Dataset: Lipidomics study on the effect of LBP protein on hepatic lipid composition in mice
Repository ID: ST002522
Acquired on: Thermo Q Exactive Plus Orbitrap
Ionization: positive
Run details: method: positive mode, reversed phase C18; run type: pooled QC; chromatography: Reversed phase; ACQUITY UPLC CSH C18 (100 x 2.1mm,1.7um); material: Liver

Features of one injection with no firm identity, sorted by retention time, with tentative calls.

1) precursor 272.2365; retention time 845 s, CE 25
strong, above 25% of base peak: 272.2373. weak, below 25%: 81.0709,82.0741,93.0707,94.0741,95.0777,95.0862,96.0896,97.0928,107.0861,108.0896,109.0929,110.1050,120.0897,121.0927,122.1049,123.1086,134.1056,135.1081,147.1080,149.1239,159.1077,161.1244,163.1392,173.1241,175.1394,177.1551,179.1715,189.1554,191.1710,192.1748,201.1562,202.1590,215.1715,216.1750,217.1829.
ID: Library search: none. No confident formula. Losses from the precursor: C4H8 to 216.1750. By mass alone: 107.0861 C8H11+, 95.0862 C7H11+, 93.0707 C7H9+, 81.0709 C6H9+.

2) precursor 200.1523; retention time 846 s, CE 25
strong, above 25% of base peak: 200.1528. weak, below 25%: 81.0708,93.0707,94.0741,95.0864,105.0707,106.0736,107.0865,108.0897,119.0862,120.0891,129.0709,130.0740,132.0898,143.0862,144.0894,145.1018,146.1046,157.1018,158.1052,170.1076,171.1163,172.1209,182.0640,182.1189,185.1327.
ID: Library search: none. No confident formula. Losses from the precursor: C2H4 to 172.1209, C3H6 to 158.1052, C4H8 to 144.0894.

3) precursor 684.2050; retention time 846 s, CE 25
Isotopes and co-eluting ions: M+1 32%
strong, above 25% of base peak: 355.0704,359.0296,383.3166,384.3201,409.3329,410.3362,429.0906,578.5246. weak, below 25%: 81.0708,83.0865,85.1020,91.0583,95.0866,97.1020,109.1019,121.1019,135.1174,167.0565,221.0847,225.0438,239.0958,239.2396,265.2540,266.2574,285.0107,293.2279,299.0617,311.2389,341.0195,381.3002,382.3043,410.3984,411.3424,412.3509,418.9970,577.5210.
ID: Likely siloxane background ion. Confidence 0.95.

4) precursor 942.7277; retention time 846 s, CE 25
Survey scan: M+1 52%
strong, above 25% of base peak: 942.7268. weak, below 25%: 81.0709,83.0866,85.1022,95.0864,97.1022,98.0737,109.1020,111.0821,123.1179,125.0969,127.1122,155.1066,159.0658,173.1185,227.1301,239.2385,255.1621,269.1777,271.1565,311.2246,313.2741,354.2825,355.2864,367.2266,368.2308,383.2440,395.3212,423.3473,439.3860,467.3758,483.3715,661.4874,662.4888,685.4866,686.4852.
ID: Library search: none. No confident formula. By mass alone: 173.1185 C9H17O3+, 125.0969 C8H13O+, 123.1179 C9H15+, 109.1020 C8H13+, 97.1022 C7H13+, 95.0864 C7H11+, 85.1022 C6H13+, 83.0866 C6H11+, 81.0709 C6H9+.

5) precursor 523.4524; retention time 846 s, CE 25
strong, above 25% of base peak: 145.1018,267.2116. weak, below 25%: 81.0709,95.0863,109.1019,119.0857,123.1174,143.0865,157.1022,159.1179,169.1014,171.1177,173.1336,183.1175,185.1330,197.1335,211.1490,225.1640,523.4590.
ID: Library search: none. No confident formula. By mass alone: 171.1177 C13H15+, 145.1018 C11H13+, 123.1174 C9H15+, 109.1019 C8H13+.

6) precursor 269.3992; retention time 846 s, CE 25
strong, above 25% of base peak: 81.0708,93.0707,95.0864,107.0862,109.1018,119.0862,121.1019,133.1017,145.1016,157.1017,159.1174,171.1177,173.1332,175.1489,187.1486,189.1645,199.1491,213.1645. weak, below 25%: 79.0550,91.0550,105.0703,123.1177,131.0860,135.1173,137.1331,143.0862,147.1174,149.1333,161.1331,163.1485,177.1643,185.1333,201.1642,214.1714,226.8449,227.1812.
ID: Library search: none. No confident formula. The spectrum may be mixed.

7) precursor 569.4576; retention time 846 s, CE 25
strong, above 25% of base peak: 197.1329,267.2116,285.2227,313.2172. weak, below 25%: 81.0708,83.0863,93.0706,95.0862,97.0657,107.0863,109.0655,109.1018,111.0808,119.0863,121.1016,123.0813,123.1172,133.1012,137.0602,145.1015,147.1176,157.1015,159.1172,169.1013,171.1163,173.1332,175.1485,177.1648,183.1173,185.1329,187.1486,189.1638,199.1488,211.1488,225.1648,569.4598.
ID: Tentative composition C37H61O4+.

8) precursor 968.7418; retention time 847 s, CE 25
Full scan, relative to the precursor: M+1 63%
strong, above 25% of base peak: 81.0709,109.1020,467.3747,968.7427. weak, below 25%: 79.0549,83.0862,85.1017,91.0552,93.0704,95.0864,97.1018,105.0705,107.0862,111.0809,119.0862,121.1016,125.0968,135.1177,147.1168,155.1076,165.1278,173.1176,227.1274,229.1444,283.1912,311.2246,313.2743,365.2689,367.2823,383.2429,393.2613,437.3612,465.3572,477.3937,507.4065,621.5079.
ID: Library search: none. No confident formula. By mass alone: 135.1177 C10H15+, 121.1016 C9H13+, 119.0862 C9H11+, 109.1020 C8H13+, 107.0862 C8H11+, 105.0705 C8H9+, 97.1018 C7H13+, 95.0864 C7H11+, 93.0704 C7H9+, 91.0552 C7H7+, 85.1017 C6H13+, 83.0862 C6H11+, 81.0709 C6H9+, 79.0549 C6H7+. Possible markers: 91.0552 (benzyl or tropylium).
